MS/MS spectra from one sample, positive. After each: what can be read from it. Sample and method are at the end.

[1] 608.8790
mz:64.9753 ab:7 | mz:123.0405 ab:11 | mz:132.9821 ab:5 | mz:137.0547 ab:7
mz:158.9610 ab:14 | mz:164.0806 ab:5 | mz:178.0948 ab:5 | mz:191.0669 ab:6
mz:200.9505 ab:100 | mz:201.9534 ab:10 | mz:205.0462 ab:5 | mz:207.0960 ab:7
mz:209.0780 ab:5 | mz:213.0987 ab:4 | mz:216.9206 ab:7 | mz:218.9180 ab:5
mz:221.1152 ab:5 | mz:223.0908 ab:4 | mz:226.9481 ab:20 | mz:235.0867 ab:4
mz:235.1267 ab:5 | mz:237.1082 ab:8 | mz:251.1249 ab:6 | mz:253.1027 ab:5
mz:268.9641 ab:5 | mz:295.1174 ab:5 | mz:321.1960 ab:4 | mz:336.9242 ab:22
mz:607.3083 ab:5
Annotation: Reads as inorganic or metal-containing ion. Eluted at 12.6 min.

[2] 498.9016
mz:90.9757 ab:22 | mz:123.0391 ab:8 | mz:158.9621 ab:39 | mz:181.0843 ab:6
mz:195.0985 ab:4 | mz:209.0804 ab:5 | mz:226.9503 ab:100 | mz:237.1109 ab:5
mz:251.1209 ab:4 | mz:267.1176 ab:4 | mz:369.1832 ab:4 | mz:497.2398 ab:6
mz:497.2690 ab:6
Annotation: Probably not a sample metabolite as such: salt cluster ion, C7H7O14Na8+. Eluted at 12.1 min.

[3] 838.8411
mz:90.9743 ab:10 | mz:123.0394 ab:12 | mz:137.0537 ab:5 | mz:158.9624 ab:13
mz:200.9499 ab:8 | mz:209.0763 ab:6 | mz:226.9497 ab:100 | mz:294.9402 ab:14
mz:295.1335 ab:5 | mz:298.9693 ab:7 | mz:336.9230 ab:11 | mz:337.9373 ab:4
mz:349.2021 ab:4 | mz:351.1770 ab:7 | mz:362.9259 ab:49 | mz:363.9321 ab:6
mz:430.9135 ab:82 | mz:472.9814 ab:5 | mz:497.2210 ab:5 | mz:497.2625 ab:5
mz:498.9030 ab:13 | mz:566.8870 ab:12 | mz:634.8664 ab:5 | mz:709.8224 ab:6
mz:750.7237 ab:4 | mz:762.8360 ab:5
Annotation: Probably not a sample metabolite as such: salt cluster ion, C12H8O20F6Na11+. Eluted at 12.8 min.

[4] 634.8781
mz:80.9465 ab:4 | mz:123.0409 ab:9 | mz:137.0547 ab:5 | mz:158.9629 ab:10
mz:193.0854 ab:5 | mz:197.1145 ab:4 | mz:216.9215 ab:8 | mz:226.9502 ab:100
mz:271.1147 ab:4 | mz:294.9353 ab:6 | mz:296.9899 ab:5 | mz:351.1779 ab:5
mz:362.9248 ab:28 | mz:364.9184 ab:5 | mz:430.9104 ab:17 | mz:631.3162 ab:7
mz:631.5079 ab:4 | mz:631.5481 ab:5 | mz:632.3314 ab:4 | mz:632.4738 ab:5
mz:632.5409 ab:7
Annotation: Reads as inorganic or metal-containing ion. This scan alone may not settle the call. Eluted at 12.1 min.

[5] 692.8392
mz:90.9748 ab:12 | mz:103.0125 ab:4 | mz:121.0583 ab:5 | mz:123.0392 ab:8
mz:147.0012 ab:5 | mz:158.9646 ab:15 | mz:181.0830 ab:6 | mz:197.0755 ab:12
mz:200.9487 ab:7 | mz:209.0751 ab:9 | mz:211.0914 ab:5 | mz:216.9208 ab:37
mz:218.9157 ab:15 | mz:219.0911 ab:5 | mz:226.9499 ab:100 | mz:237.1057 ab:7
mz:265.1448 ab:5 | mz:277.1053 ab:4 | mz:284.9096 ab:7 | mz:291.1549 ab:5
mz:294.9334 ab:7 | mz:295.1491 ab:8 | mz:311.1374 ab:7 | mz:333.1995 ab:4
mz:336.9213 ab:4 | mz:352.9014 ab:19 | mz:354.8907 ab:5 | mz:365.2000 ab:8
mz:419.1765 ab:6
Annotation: Reads as inorganic or metal-containing ion. Eluted at 12.2 min.

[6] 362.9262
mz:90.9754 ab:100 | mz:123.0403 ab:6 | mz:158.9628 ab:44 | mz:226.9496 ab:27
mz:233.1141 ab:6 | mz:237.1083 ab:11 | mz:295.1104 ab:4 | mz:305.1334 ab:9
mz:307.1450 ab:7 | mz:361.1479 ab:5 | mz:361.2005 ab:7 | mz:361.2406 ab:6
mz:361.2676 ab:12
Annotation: Reads as inorganic or metal-containing ion. Eluted at 12.2 min.

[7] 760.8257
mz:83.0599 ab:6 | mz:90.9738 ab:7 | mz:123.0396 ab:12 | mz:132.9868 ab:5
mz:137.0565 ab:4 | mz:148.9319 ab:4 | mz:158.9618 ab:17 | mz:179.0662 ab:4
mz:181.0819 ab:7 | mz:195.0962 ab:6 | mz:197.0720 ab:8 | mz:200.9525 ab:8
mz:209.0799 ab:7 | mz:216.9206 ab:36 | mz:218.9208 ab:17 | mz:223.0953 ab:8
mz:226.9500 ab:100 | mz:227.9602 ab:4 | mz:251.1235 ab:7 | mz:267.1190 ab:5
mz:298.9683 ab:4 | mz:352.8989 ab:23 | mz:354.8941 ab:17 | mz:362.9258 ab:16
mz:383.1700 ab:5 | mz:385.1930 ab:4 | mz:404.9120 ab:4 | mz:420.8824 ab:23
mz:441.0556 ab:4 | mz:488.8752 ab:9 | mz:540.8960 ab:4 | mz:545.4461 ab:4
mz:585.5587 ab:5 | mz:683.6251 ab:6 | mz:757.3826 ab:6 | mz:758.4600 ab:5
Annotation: Probably not a sample metabolite as such: salt cluster ion, C10H10O20ClNa12+. Eluted at 12.3 min.

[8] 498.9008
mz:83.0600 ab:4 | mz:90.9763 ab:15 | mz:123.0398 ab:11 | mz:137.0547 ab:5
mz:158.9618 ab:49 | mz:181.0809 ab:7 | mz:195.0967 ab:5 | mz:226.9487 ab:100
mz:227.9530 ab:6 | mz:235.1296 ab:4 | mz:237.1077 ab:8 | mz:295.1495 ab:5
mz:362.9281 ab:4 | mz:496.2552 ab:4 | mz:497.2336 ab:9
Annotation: Probably not a sample metabolite as such: salt cluster ion, C7H7O14Na8+. Eluted at 12.6 min.

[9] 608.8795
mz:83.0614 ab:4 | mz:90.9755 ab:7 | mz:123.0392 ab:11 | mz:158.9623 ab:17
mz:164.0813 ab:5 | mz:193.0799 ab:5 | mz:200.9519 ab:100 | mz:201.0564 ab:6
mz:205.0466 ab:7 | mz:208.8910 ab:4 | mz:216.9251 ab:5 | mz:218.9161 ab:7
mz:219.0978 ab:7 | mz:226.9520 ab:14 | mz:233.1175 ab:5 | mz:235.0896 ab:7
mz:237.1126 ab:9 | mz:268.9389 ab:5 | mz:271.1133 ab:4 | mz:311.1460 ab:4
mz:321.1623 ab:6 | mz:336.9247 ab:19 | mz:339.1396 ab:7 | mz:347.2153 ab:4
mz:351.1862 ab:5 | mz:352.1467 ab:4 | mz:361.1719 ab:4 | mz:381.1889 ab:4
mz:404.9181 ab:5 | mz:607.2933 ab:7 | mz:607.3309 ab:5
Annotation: Reads as inorganic or metal-containing ion. This scan alone may not settle the call. Eluted at 12.1 min.

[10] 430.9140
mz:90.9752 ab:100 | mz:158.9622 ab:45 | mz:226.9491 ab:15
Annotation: Probably not a sample metabolite as such: salt cluster ion, C6H6O12Na7+. Eluted at 12.5 min.

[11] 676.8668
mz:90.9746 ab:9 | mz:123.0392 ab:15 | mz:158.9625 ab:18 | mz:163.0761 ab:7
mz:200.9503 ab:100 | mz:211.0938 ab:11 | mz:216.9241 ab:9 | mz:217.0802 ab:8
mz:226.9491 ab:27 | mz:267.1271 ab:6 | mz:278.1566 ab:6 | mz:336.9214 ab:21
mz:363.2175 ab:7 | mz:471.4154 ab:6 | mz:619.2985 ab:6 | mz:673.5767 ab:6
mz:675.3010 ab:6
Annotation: Reads as inorganic or metal-containing ion. Eluted at 12.6 min.

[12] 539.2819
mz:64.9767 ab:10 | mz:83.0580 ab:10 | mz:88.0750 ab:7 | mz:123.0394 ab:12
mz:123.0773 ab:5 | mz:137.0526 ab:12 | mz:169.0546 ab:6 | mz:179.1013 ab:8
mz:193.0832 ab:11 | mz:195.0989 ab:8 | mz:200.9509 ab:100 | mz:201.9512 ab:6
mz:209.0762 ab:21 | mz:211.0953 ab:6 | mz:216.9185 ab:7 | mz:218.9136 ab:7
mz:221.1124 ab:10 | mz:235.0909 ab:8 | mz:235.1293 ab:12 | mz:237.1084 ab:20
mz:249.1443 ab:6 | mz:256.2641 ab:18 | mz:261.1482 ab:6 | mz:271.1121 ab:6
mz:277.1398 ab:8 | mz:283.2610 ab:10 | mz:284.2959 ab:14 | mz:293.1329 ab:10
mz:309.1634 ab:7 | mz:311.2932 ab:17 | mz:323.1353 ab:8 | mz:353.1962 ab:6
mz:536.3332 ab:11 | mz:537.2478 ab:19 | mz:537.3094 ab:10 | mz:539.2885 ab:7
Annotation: Assigned ions: 235.1293 C14H19O3+, 209.0762 C9H14NaO4+, 123.0394 C5H8NaO2+. Ion formula probably C26H44NaO10+. Some main peaks are unassigned, so the spectrum may be mixed. Eluted at 12.8 min.

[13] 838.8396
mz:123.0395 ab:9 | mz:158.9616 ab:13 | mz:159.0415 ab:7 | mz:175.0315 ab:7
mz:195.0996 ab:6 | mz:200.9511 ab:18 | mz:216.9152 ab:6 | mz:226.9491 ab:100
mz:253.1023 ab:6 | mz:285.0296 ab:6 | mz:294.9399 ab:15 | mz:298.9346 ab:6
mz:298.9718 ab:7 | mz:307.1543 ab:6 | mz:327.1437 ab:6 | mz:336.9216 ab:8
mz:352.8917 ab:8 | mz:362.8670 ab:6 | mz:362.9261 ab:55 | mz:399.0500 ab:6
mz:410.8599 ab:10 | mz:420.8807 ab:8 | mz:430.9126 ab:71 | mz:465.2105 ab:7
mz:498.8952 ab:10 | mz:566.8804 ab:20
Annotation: Probably not a sample metabolite as such: salt cluster ion, C12H12O24Na13+. Eluted at 12.2 min.

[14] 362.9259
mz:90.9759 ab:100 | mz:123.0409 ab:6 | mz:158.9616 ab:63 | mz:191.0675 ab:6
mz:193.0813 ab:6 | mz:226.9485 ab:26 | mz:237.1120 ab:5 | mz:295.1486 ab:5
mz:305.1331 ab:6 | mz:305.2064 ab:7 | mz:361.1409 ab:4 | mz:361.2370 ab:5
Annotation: Reads as inorganic or metal-containing ion. Eluted at 12.8 min.

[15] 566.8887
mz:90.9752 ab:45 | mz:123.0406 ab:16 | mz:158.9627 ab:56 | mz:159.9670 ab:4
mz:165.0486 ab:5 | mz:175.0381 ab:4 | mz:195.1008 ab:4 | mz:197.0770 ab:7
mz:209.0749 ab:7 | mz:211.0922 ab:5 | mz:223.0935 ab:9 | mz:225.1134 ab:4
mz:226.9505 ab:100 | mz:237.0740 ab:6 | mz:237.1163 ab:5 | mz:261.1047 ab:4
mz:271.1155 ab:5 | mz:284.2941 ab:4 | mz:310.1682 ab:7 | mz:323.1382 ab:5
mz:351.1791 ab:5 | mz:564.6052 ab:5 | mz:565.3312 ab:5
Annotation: Reads as inorganic or metal-containing ion. Eluted at 12.5 min.

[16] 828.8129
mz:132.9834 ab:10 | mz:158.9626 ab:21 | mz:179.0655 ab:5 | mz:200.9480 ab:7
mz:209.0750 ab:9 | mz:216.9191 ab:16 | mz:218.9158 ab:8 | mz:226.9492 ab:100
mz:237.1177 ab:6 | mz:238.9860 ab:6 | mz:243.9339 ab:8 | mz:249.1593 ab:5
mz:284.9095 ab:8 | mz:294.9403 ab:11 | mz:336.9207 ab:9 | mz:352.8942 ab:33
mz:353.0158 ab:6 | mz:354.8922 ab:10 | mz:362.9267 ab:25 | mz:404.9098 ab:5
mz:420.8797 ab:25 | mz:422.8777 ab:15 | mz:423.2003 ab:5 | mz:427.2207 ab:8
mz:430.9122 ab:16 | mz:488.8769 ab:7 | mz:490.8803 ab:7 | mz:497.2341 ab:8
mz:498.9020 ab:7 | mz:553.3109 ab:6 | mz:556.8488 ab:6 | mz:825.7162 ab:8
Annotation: Probably not a sample metabolite as such: salt cluster ion, C11H11O22ClNa13+. Eluted at 12.2 min.

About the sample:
Source: Homo sapiens
Acquired on: maXis
Clinical group: ulcerative colitis
Material: feces
Data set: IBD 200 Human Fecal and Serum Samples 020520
